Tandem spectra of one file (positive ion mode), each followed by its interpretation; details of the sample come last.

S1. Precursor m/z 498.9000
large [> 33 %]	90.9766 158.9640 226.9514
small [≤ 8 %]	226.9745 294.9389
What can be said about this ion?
Reads as salt cluster ion (C7H3O10F6Na6+). Eluted at 11.8 min.

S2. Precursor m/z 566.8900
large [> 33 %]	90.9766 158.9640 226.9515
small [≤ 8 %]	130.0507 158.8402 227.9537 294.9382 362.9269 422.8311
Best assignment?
Reads as inorganic or metal-containing ion. Eluted at 11.8 min.

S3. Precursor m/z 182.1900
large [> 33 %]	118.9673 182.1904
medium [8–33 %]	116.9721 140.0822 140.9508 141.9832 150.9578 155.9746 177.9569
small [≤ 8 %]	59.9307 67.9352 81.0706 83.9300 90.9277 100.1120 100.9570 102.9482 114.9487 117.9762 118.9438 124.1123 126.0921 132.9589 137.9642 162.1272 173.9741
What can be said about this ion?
Composition C12H24N+; not identified further. This scan alone may not settle the call. Much of the strong signal is not assigned to this ion. Eluted at 11.8 min.

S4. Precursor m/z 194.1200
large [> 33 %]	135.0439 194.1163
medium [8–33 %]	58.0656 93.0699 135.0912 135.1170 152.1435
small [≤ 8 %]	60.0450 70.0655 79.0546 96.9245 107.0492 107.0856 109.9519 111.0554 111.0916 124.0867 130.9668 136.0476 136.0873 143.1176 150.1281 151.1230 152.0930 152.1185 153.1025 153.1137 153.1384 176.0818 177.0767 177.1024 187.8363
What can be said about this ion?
Best ion formula, uncertain: C11H16NO2+. Eluted at 11.8 min.

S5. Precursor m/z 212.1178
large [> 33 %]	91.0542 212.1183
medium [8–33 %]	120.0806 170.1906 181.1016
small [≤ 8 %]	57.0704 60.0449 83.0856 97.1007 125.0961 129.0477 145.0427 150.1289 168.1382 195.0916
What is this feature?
Formula candidates: C13H14N3+, score 0.95. Top candidate: [M+H]+ of C13H13N3. Fragments with one fitting formula: 91.0542 C7H7+, 83.0856 C6H11+. Possible markers: 91.0542 (benzyl or tropylium). Eluted at 11.8 min.

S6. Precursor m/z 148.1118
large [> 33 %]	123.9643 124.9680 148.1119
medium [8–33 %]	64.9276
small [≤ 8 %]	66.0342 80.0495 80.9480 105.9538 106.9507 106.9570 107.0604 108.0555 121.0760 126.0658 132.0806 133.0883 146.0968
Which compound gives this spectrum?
Best ion formula, uncertain: C10H14N+. The call may need more than this one scan. Eluted at 11.8 min.

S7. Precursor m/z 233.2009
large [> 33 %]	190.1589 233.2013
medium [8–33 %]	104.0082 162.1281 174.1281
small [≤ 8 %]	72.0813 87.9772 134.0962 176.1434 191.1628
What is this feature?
Ion C15H25N2+, likely [M+H]+ of C15H24N2; structure open. Eluted at 11.7 min.

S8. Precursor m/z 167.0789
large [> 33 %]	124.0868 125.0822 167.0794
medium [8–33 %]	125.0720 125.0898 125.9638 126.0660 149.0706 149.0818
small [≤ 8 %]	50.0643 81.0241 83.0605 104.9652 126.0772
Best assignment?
Fragments with one fitting formula: 126.0660 C5H8N3O+, 125.0822 C5H9N4+, 83.0605 C4H7N2+. Eluted at 11.7 min.

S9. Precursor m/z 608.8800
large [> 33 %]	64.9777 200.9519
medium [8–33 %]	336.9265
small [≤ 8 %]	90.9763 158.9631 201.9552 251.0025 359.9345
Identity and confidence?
Reads as inorganic or metal-containing ion. Eluted at 11.8 min.

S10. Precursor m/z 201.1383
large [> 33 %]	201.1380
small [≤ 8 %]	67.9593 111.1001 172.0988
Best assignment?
Composition C13H17N2+; not identified further. This scan alone may not settle the call. Eluted at 11.7 min.

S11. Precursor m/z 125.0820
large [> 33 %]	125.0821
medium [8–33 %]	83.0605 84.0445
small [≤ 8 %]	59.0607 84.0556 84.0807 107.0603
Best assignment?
Fragments with one fitting formula: 84.0807 C5H10N+, 84.0556 C3H6N3+, 84.0445 C4H6NO+, 83.0605 C4H7N2+, 59.0607 C2H7N2+. Possible markers: 84.0445 (glutamate or glutamine fragment). Eluted at 11.7 min.

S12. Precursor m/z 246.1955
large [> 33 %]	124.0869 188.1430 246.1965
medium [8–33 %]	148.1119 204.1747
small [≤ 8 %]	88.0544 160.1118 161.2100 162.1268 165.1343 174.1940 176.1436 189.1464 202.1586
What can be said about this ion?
Fragments with one fitting formula: 148.1119 C10H14N+, 124.0869 C6H10N3+. Eluted at 11.8 min.

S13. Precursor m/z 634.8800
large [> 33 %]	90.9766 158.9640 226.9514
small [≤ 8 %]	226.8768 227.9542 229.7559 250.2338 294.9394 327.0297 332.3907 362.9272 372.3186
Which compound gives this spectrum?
Reads as inorganic or metal-containing ion. Eluted at 11.8 min.

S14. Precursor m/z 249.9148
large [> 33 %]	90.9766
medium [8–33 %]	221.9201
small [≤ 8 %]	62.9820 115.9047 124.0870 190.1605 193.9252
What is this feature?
Reads as inorganic or metal-containing ion. Eluted at 11.8 min.

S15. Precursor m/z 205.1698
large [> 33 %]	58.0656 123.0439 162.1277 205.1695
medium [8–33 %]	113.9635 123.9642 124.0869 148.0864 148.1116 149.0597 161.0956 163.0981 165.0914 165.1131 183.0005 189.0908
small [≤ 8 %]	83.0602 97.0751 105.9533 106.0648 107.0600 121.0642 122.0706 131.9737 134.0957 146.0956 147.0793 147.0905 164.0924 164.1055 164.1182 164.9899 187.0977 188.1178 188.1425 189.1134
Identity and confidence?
Best ion formula, uncertain: C13H21N2+. Eluted at 11.8 min.

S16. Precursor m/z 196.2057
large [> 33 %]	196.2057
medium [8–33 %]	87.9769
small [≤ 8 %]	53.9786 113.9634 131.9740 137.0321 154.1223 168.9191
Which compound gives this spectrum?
Composition C13H26N+; not identified further. This scan alone may not settle the call. Eluted at 11.7 min.

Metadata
Source: Rattus
MS platform: Q Exactive
Preparation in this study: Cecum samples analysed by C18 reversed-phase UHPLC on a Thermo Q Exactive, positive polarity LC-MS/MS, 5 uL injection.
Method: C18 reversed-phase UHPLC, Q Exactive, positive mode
Material: cecum
Study: SEED - Rat Cecum
Keywords: SEED, CMI, rat, cecum
